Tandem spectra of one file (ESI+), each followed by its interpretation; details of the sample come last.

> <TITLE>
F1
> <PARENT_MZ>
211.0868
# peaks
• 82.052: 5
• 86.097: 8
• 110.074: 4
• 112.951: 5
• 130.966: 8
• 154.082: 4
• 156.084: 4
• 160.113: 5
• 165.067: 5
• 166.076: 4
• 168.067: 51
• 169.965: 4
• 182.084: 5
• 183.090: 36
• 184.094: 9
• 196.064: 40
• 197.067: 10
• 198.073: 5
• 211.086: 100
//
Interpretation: Ion C13H11N2O+, likely [M+H]+ of C13H10N2O; structure open. This scan alone may not settle the call. (p = 0.72). RT = 123 s.
Possible structures (probability): 0.25 Pyocyanin, C[n+]1c2ccccc2nc2c([O-])cccc21 as [M+H]+; 0.05 C[n+]1c2ccccc2nc2cc(O)ccc21 as [M]+; 0.70 other
Fragment ions: m/z 168.067 C11H8N2+•; m/z 183.090 C12H11N2+ (loss of CO); m/z 196.064 C12H8N2O+•; m/z 211.086 C13H11N2O+ (precursor)

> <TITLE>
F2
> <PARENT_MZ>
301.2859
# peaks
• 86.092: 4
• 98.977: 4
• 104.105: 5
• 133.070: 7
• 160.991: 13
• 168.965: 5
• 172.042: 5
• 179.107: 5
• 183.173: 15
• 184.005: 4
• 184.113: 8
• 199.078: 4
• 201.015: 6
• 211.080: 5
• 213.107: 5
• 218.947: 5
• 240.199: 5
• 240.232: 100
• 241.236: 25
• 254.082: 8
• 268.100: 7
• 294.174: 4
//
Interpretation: Ion C17H37N2O2+, likely [M+H]+ of C17H36N2O2; structure open. This scan alone may not settle the call. (p = 0.83). RT = 316 s.
Possible structures (probability): 0.30 lauramidopropyl dimethylamine oxide, CCCCCCCCCCCC(=O)NCCC[N+](C)(C)[O-] as [M+H]+; 0.07 3-(dodecanoylamino)propyl-hydroxy-dimethylazanium, CCCCCCCCCCCC(=O)NCCC[N+](C)(C)O as [M]+; 0.03 N-[3-(1-hydroxyethylamino)propyl]dodecanamide, CCCCCCCCCCCC(=O)NCCCNC(C)O as [M+H]+; 0.60 other
Fragment ions: m/z 183.173 C12H23O+; m/z 240.232 C15H30NO+ (loss of C2H7NO)

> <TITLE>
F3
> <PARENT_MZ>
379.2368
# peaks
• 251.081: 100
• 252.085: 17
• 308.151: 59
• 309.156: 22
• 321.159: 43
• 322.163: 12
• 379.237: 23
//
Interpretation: [M+H]+ of C24H30N2O2; best candidate, uncertain: 1,4-bis(pentylamino)anthracene-9,10-dione, CCCCCNc1ccc(NCCCCC)c2c1C(=O)c1ccccc1C2=O. Likely class: Anthracenes. (p = 0.50). RT = 577 s.
Possible structures for C24H30N2O2 [M+H]+ (probability): 0.50 1,4-bis(pentylamino)anthracene-9,10-dione, CCCCCNc1ccc(NCCCCC)c2c1C(=O)c1ccccc1C2=O; 0.10 1,4-bis(3-methylbutylamino)anthracene-9,10-dione, CC(C)CCNc1ccc(NCCC(C)C)c2c1C(=O)c1ccccc1C2=O; 0.40 other
Fragment ions: m/z 251.081 C15H11N2O2+; m/z 308.151 C19H20N2O2+•; m/z 321.159 C20H21N2O2+ (loss of C4H10); m/z 379.237 C24H31N2O2+ (precursor)

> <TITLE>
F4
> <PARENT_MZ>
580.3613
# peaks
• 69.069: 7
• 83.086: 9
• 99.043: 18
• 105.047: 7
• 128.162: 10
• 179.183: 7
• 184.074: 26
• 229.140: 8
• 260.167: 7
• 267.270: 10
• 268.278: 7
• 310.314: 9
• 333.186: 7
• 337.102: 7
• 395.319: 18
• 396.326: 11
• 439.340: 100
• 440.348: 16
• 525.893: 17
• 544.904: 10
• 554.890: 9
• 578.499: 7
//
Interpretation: Best ion formula, uncertain: C28H55NO9P+. Likely class: Glycerophospholipids. This scan alone may not settle the call. (p = 0.89). RT = 470 s.
Fragment ions: m/z 69.069 C5H9+; m/z 83.086 C6H11+; m/z 99.043 C5H7O2+; m/z 184.074 C5H15NO4P+; m/z 337.102 C13H22O8P+; m/z 396.326 C27H42NO+; m/z 439.340 C26H47O5+; m/z 440.348 C22H51NO5P+

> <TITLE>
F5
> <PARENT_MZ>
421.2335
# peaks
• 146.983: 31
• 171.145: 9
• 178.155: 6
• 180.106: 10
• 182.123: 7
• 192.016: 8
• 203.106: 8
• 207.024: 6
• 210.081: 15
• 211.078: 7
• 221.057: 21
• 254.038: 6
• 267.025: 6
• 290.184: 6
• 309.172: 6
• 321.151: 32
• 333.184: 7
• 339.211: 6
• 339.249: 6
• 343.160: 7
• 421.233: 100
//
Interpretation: Best ion formula, uncertain: C18H39NaO7P+. RT = 750 s

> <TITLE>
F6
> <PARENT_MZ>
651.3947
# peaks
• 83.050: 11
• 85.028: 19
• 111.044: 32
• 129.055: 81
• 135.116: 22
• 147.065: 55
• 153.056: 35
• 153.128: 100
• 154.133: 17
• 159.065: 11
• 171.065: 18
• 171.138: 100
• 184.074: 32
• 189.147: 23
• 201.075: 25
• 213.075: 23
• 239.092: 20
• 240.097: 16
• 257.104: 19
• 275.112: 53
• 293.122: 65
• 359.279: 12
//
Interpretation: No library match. Formula: undetermined. RT = 408 s

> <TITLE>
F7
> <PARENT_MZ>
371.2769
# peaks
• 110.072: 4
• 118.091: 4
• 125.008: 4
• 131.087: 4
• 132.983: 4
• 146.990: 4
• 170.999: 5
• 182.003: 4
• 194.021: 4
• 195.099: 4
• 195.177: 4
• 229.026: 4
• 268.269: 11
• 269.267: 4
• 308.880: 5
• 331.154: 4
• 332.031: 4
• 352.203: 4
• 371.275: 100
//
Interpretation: Best ion formula, uncertain: C19H40NaO5+. This ion alone may not settle the call. RT = 432 s

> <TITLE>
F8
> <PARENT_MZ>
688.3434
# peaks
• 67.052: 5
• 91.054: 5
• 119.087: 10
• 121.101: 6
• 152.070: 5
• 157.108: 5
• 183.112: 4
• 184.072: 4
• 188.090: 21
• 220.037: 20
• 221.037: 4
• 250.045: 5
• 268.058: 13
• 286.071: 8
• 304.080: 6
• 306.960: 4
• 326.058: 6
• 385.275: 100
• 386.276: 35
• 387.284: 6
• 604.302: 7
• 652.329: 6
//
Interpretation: Best ion formula, uncertain: C33H55NO12P+. RT = 368 s

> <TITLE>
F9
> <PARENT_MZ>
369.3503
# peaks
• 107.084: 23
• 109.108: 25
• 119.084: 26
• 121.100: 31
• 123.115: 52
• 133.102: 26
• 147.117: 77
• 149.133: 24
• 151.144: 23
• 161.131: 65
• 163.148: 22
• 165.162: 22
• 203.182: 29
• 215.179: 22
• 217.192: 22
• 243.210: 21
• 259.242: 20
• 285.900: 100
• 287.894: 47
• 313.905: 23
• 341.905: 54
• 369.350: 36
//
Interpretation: Best ion formula, uncertain: C27H45+. RT = 691 s

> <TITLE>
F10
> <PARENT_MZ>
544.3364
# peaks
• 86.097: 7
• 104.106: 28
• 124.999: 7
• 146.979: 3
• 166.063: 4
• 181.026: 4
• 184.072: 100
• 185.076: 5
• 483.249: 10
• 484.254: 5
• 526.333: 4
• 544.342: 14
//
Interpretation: Likely the lipid LPC 20:4 (C28H50NO7P, [M+H]+). (p = 0.85). RT = 387 s.
Fragment ions: m/z 86.097 C5H12N+; m/z 104.106 C5H14NO+; m/z 124.999 C2H6O4P+; m/z 184.072 C5H15NO4P+

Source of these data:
Mass spectrometer: impact
This injection: run type: medium control; time: 72 h; setting: static 24-well plate, 37 C; medium: ASMDM artificial sputum medium
Dataset: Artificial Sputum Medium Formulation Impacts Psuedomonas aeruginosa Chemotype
